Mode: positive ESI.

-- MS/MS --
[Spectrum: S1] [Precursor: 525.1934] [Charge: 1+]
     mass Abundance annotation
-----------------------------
 216.0879       100 C10H10N5O+
 300.1082        97
 393.1517        59 C16H21N6O6+
 240.0878        24 C12H10N5O+
 361.1249        16
 375.1405        10
 301.1122        10
 204.0877         9 C9H10N5O+
 230.1040         8 C11H12N5O+
 259.0854         7
 394.1551         5
 272.1140         5
  57.0339         5  C3H5O+
  85.0284         5 C4H5O2+
 333.1297         5
 133.0494         4 C5H9O4+
ID: [M+H]+ of C21H28N6O10; best candidate, uncertain: COC(=O)NC(C(=O)OC)C(O)Cc1c(C)nc2n(C)c3c(ncn3C3OC(CO)C(O)C3O)c(=O)n12. Confidence 0.59. RT = 147 s.
Structure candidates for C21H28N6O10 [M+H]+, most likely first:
- COC(=O)NC(C(=O)OC)C(O)Cc1c(C)nc2n(C)c3c(ncn3C3OC(CO)C(O)C3O)c(=O)n12 59%
- not listed 41%

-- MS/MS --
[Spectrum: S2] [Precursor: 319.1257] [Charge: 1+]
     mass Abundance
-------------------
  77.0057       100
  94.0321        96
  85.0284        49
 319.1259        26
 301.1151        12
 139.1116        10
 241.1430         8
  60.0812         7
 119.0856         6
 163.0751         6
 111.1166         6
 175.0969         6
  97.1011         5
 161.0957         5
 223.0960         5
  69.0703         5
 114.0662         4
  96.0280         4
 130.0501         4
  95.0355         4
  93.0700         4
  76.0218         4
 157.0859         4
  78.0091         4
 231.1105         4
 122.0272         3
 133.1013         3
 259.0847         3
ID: Ion formula C14H20N2NaO5+; adduct and structure open. A better scan would help confirm this. Some main peaks are unassigned, so the spectrum may be mixed. RT = 147 s

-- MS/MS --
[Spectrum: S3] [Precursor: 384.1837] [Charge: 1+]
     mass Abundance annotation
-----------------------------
 384.1838       100 C19H30NO5S+ precursor
 199.1479        50 C15H19+
 286.2159        39 C19H28NO+ loss of H2O4S
 251.1791        32
 268.2055        20
 269.1886        20
  72.0446        16 C3H6NO+
 213.1637        16 C16H21+
 304.2261        15 C19H30NO2+ loss of SO3
  81.0700        14   C6H9+
 225.1639        13 C17H21+
 157.1011        12 C12H13+
 143.0855        11 C11H11+
 197.1324        10 C15H17+
 131.0854        10 C10H11+
 195.1166         8 C15H15+
 209.1316         8 C16H17+
 103.0388         7 C4H7O3+
 133.1013         7 C10H13+
 145.1011         6 C11H13+
 171.1168         5 C13H15+
  89.0597         5
 200.1515         4
 211.1481         4 C16H19+
 287.2223         4
 155.0855         4 C12H11+
 252.1827         4
 107.0855         4  C8H11+
ID: Ion C19H30NO5S+, likely [M+H]+ of C19H29NO5S; structure open. Class: Steroids and steroid derivatives. Confidence 0.86. RT = 148 s

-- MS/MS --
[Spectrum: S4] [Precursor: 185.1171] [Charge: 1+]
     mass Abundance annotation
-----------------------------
 107.0854       100 C8H11+ loss of C2H6O3
 149.0960        86 C10H13O+ loss of 2 H2O
  57.0339        76  C3H5O+
 121.1011        65 C9H13+ loss of CH2O2 + H2O
 126.0912        63
  93.0698        55 C7H9+ loss of C3H8O3
 167.1065        49 C10H15O2+ loss of H2O
  79.0543        39   C6H7+
  71.0494        37  C4H7O+
  97.0647        36 C6H9O+ loss of C4H8O2
 105.0698        26 C8H9+ loss of C2H8O3
 125.1072        16
 131.0854        15 C10H11+ loss of 3 H2O
  84.9597        15
  95.0491        15 C6H7O+ loss of C4H10O2
 139.1116        13 C9H15O+ loss of CH2O2
 111.0803        11 C7H11O+ loss of C3H6O2
  81.0700        10   C6H9+
 163.0026        10
  67.0545         8   C5H7+
  69.0701         8   C5H9+
 143.1178         8
 123.0804         8 C8H11O+ loss of C2H6O2
 135.0075         6
  98.0599         6
  83.0856         6  C6H11+
  95.0854         5 C7H11+ loss of C3H6O3
 116.9970         5
ID: Ion C10H17O3+, likely [M+H]+ of C10H16O3; structure open. Confidence 0.80. RT = 148 s

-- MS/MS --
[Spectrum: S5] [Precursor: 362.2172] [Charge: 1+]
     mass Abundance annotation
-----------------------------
 362.2165       100 C17H32NO7+ precursor
  85.0285        87 C4H5O2+
 259.0848        31
 137.0959        23 C9H13O+
 119.0855        20  C9H11+
 165.0910        18 C10H13O2+
  60.0812        18 C3H10N+
 301.0952        14
  88.0394        13 C3H6NO2+
 145.0496        10 C6H9O4+
 260.0881        10
 147.0801         9 C10H11O+
  95.0853         9  C7H11+
 167.1066         9 C10H15O2+
 241.0744         9
 144.1020         8 C7H14NO2+
 285.1321         7 C14H21O6+ loss of C3H11NO
 183.1015         6 C10H15O3+
 302.1060         6
 138.0215         6
 267.1220         6 C14H19O5+ loss of C3H13NO2
  93.0696         5   C7H9+
 201.1117         5 C10H17O4+
 159.1011         5 C8H15O3+
 179.0516         4
 121.1005         4  C9H13+
 155.1062         4 C9H15O2+
 186.0517         4
ID: A weak lead: CAR 10:1;O3, C17H31NO7, [M+H]+. Confidence 0.50. RT = 149 s

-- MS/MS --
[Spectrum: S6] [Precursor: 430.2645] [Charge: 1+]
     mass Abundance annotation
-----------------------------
 103.0389       100 C4H7O3+
  89.0598        48 C4H9O2+
 133.0862        41 C6H13O3+
  85.0284        34 C4H5O2+
 255.0643        28
 385.2065        23 C16H33O10+ loss of C2H7N
 257.0465        21
  87.0440        20 C4H7O2+
 147.0648        18 C6H11O4+
  61.0400        11
 160.9893        10
 123.0801        10 C8H11O+
  86.0966        10
 219.1383         7 C14H19O2+
 275.0569         7
 144.1012         7
 235.1164         6 C10H19O6+
 231.0552         6
  70.0655         6
 165.0916         5 C10H13O2+
 239.0355         5
 387.0398         5
 177.9186         5
  99.0438         5 C5H7O2+
 177.1131         5
 141.0910         5 C8H13O2+
  98.1065         4
  89.1183         4
ID: [M+NH4]+ of C18H36O10; best candidate, uncertain: CCOC(=O)COCCOCCOCCOCCOCCOCCOCCO. A better scan would help confirm this. Confidence 0.63. RT = 149 s.
Structure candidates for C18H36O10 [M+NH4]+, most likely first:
- CCOC(=O)COCCOCCOCCOCCOCCOCCOCCO 63%
- COC(=O)CCOCCOCCOCCOCCOCCOCCOCCO 5%
- not listed 32%

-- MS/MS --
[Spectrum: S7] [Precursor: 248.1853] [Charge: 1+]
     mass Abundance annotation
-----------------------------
  61.0400       100
 167.1068        57 C10H15O2+ loss of C2H11NO2
 149.0962        51 C10H13O+ loss of C2H13NO3
 107.0854        49  C8H11+
  91.0543        47   C7H7+
  81.0701        42   C6H9+
 195.1015        40
  95.0855        34  C7H11+
 169.0859        33
 151.0752        31
 213.1120        30
 130.0499        27 C5H8NO3+
  83.0855        26  C6H11+
 187.0965        26
 230.1396        25
 129.0660        25
  93.0698        24   C7H9+
 123.0807        24 C8H11O+
 133.1011        23 C10H13+
 226.0613        23
  79.0544        22   C6H7+
 177.0905        20
 141.0913        19
  85.0286        13 C4H5O2+
 121.1011        12  C9H13+
 109.1014        12  C8H13+
 129.0552        11 C6H9O3+
 189.0907        11
ID: Ion formula probably C12H26NO4+. A better scan would help confirm this. Confidence 0.72. RT = 149 s

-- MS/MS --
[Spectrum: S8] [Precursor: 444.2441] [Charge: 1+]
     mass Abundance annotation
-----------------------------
 103.0389       100 C4H7O3+
 259.0850        30
 182.1287        17
 147.0652        15 C6H11O4+
 103.0753        12 C5H11O2+
 353.1806        10 C15H29O9+ loss of C3H9NO2
 191.0916         9 C8H15O5+
  89.0596         9 C4H9O2+
 235.1172         9 C10H19O6+
 444.2471         8 C18H38NO11+ precursor
 133.0860         8 C6H13O3+
 241.0748         7
  87.0441         7 C4H7O2+
 268.1891         7
 323.1695         7 C14H27O8+
 189.0434         6
  59.0495         6  C3H7O+
 233.1176         6 C14H17O3+
 115.0755         6 C6H11O2+
 399.1865         6 C16H31O11+ loss of C2H7N
 260.0882         5
 131.0701         5 C6H11O3+
 163.0971         4 C7H15O4+
 137.0595         4 C8H9O2+
 207.1225         4
 147.1015         4
 279.1434         3
 122.0713         3
ID: Ion formula probably C18H38NO11+. Confidence 0.54. RT = 149 s.
Structure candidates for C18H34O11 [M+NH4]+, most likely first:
- CCOC(=O)COCCOCCOCCOCCOCCOCCOCC(=O)O (in silico) 13%
- not listed 87%

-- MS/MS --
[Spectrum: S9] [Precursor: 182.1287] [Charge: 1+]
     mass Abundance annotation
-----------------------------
 182.1287       100 C9H16N3O+ precursor
 139.0739        19 C6H9N3O+•
 126.0661        16 C5H8N3O+ loss of C4H8
 140.0818         8 C6H10N3O+ loss of C3H6
 112.1120         2 C7H14N+ loss of C2H2N2O
 106.0368         2
 113.9636         2
 124.0505         2 C5H6N3O+ loss of C4H10
 131.9742         1
 105.0335         1
 154.1338         1 C8H16N3+ loss of CO
 137.0962         1
  93.0699         1 C7H9+ loss of C2H7N3O
  81.0699         1   C6H9+
 135.0805         1
 135.0555         1
  70.0653         1
  98.0599         1
ID: Ion C9H16N3O+, likely [M+H]+ of C9H15N3O; structure open. Confidence 0.86. RT = 150 s

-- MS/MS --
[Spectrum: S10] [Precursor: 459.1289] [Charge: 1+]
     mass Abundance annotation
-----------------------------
 208.0287       100 C7H6N5OS+
 182.0495        65 C6H8N5S+
 327.0865        57 C11H15N6O4S+ (*n1cnc2c(NC(=O)NC(C(=O)O)C(C)O)nc(SC)nc21)
 209.0317         4
 328.0895         3
ID: [M+H]+ of C16H22N6O8S, probably CSc1nc(NC(=O)NC(C(=O)O)C(C)O)c2ncn(C3OC(CO)C(O)C3O)c2n1. Confidence 0.74. RT = 151 s.
Structure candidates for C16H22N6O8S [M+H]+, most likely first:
- CSc1nc(NC(=O)NC(C(=O)O)C(C)O)c2ncn(C3OC(CO)C(O)C3O)c2n1 74%
- not listed 26%

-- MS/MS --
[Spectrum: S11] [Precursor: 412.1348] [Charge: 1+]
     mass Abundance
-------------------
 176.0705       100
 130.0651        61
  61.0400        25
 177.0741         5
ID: Candidate ion formulas, none certain: C17H22N3O9+ 0.89. The first would be C17H21N3O9 as [M+H]+. Assuming C17H22N3O9+: peaks explained: 176.0705 C10H10NO2+, 130.0651 C9H8N+. RT = 151 s

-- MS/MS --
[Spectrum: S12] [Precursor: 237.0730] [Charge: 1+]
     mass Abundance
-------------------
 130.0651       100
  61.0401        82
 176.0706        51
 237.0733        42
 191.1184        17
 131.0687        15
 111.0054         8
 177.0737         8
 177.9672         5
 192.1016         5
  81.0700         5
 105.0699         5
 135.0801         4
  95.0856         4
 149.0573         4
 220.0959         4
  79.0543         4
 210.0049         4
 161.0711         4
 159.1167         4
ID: Ion formula probably C10H14NaO5+. Some main peaks are unassigned, so the spectrum may be mixed. RT = 153 s

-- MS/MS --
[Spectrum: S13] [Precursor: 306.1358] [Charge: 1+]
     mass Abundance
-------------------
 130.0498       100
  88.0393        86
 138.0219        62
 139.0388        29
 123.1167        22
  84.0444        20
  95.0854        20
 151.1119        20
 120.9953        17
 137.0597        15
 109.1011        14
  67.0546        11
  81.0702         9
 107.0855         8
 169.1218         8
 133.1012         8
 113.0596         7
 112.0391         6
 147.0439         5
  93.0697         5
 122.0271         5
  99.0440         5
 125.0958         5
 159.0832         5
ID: Candidate ion formulas, none certain: C13H24NO5S+ 0.88. The first would be C13H23NO5S as [M+H]+. Assuming C13H24NO5S+: assigned ions: 169.1218 C10H17O2+, 159.0832 C8H15OS+, 151.1119 C10H15O+, 147.0439 C9H7O2+, 139.0388 C7H7O3+, 138.0219 C3H8NO3S+, 137.0597 C8H9O2+, 133.1012 C10H13+, 130.0498 C5H8NO3+, 125.0958 C8H13O+, 123.1167 C9H15+, 122.0271 C3H8NO2S+, 120.9953 C3H5O3S+, 113.0596 C6H9O2+, 112.0391 C5H6NO2+, 109.1011 C8H13+, 107.0855 C8H11+, 99.0440 C5H7O2+, 95.0854 C7H11+, 93.0697 C7H9+, 88.0393 C3H6NO2+, 84.0444 C4H6NO+, 81.0702 C6H9+, 67.0546 C5H7+. RT = 153 s

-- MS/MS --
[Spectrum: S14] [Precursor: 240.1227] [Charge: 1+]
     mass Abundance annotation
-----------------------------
 119.0855       100  C9H11+
 114.0662        94
  79.0544        78   C6H7+
 107.0491        63  C7H7O+
 147.0804        57 C10H11O+ loss of C2H7NO3
 123.0804        54 C8H11O+
  95.0855        36  C7H11+
  93.0699        35   C7H9+
 105.0698        35   C8H9+
 105.0335        34  C7H5O+
 111.0804        34 C7H11O+
 130.0501        32 C5H8NO3+
 137.0964        24 C9H13O+
 240.1228        23 C12H18NO4+ precursor
 194.0926        23
  91.0541        19   C7H7+
 165.0910        19 C10H13O2+ loss of C2H5NO2
  81.0701        18   C6H9+
 163.0757        18 C10H11O2+ loss of C2H7NO2
  83.0492        18  C5H7O+
 179.0702        15 C10H11O3+ loss of C2H7NO
  70.0654        14  C4H8N+
  89.0597        14 C4H9O2+
 194.1178        12 C11H16NO2+ loss of CH2O2
  84.0446        12 C4H6NO+
  95.0491        11  C6H7O+
  85.0286        11 C4H5O2+
 177.0911        11 C11H13O2+ loss of CH5NO2
ID: A weak lead: FA 10:3;O amide of glycine, C12H17NO4, [M+H]+. Confidence 0.53. RT = 154 s

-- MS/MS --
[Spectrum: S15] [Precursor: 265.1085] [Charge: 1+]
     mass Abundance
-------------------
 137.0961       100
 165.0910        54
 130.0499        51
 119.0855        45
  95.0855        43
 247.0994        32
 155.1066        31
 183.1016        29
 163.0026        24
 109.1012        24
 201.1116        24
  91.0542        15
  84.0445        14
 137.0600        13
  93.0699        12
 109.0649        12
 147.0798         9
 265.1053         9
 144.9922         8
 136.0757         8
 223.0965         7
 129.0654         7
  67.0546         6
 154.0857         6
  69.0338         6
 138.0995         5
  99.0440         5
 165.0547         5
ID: Neutral losses: H2O to 247.0994. Low-mass fragments fit 155.1066 C9H15O2+, 137.0961 C9H13O+, 137.0600 C8H9O2+, 136.0757 C8H10NO+, 119.0855 C9H11+, 109.1012 C8H13+, 109.0649 C7H9O+, 95.0855 C7H11+, 93.0699 C7H9+, 91.0542 C7H7+, 84.0445 C4H6NO+, 69.0338 C4H5O+, 67.0546 C5H7+. Possible markers: 91.0542 (benzyl or tropylium). RT = 154 s

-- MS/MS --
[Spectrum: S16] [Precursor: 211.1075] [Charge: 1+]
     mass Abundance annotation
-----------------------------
 211.1078       100 C10H15N2O3+ precursor
  70.0654        27  C4H8N+
  86.0601        13 C4H8NO+
 114.0549         7 C5H8NO2+ loss of C5H7NO
  98.0600         6 C5H8NO+
 109.0648         5  C7H9O+
 168.9461         4
 133.1011         3
  61.0401         2
 111.0440         2 C6H7O2+
 151.0759         2 C9H11O2+ loss of CH4N2O
 164.0822         2
 105.0699         2   C8H9+
 147.1170         2
 193.1219         2
  81.0701         2   C6H9+
  86.0965         2 C5H12N+
 194.0937         1
 150.9362         1
 119.0857         1 C9H11+ loss of CH4N2O3
 175.1116         1
 147.0807         1
  79.0544         1   C6H7+
 151.1121         1
  93.0699         1   C7H9+
  95.0491         1  C6H7O+
  95.0855         1
  67.0545         1
ID: [M+H]+ of C10H14N2O3; a weak lead is Cyclic-Pro-hyp, O=C1C2CC(O)CN2C(=O)C2CCCN12 or something close to it. Confidence 0.57. RT = 154 s.
Structure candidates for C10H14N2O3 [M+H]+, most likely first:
- Cyclic-Pro-hyp, O=C1C2CC(O)CN2C(=O)C2CCCN12 57%
- not listed 43%

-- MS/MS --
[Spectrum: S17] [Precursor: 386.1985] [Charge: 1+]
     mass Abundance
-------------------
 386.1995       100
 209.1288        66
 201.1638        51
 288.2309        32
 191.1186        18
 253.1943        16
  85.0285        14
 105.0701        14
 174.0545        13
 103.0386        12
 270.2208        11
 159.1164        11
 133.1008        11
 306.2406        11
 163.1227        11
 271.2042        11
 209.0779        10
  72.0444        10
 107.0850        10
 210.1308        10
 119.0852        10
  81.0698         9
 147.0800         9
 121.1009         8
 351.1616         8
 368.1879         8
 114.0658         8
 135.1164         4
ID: Neutral losses: H2O to 368.1879, H2O + NH3 to 351.1616. Low-mass fragments fit 163.1227 C10H15N2+, 159.1164 C12H15+, 135.1164 C10H15+, 133.1008 C10H13+, 121.1009 C9H13+, 119.0852 C9H11+, 114.0658 C4H8N3O+, 107.0850 C8H11+, 105.0701 C8H9+, 103.0386 C4H7O3+, 85.0285 C4H5O2+, 81.0698 C6H9+, 72.0444 C3H6NO+. RT = 155 s

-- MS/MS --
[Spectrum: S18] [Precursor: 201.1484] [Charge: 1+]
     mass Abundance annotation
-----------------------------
 132.9694       100
 123.1167        92 C9H15+ loss of C2H6O3
 150.9801        52
 178.9749        38
  71.0857        38  C5H11+
 116.9744        34
 141.1273        32 C9H17O+ loss of C2H4O2
 160.9644        31
  57.0703        23   C4H9+
  85.0285        22 C4H5O2+
  81.0700        21   C6H9+
 137.0958        20 C9H13O+ loss of C2H8O2
 147.1167        19 C11H15+ loss of 3 H2O
  95.0855        16  C7H11+
  61.0400        16
  69.0701        15   C5H9+
 119.0855        15 C9H11+ loss of C2H10O3
 134.9850        15
 114.1277        13
 121.1010        12 C9H13+ loss of C2H8O3
 165.1274        12 C11H17O+ loss of 2 H2O
 127.0387        12
 109.0648        12 C7H9O+ loss of C4H12O2
 165.0908        10
 123.0805         9 C8H11O+ loss of C3H10O2
 137.0600         9
 105.0699         8 C8H9+ loss of C3H12O3
  85.0649         8  C5H9O+
ID: Ion C11H21O3+, likely [M+H]+ of C11H20O3; structure open. Confidence 0.91. RT = 155 s

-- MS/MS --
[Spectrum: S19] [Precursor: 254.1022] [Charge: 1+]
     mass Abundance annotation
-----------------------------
 197.0806       100 C10H13O4+ loss of C2H3NO
 121.0284        74 C7H5O2+
 231.0534        30
 105.0700        28   C8H9+
  81.0337        27  C5H5O+
 133.0649        27  C9H9O+
 121.0839        25
 188.0703        25 C11H10NO2+ loss of CH6O3
 168.0477        24
 123.0801        23 C8H11O+
 254.1006        22 C12H16NO5+ precursor
 177.0299        22
 153.0908        21 C9H13O2+
 120.0807        20 C8H10N+
 193.0856        20 C11H13O3+ loss of CH3NO2
  81.0700        18   C6H9+
 206.0811        18 C11H12NO3+ loss of CH4O2
 120.0442        16 C7H6NO+
  95.0855        15  C7H11+
 152.9738        15
 208.0970        15 C11H14NO3+ loss of CH2O2
  61.0401        14
 249.0646        13
 161.0598        13 C10H9O2+ loss of C2H7NO3
 135.0801        13 C9H11O+
 236.0913        13 C12H14NO4+ loss of H2O
 213.0436        13
 218.0814        12 C12H12NO3+ loss of 2 H2O
ID: Ion formula probably C12H16NO5+. Confidence 0.83. RT = 155 s.
Structure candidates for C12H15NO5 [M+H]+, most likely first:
- COC(=O)C1=COC(OC(N)=O)C2C(C)=CCC12 19%
- CNC(=O)OC1OC=C(C(=O)O)C2CC=C(C)C12 10%
- not listed 71%

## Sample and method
Source: Homo sapiens
Instrument: Q Exactive
Material: urine
Method: C18 RP-UHPLC, positive mode, Q Exactive
Study: IIN - Seed Urine Data
Keywords: Urine, Diabetes, Human
Repository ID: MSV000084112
